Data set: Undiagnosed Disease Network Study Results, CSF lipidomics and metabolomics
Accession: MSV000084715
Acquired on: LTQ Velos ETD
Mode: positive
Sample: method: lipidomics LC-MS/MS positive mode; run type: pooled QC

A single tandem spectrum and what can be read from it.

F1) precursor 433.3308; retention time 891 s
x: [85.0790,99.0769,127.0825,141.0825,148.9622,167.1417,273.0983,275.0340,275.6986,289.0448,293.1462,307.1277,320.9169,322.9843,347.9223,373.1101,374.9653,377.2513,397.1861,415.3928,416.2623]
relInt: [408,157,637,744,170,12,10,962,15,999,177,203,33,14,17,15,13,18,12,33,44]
Best ion formula, uncertain: C27H45O4+. A better scan would help confirm this. Much of the strong signal is not assigned to this ion.
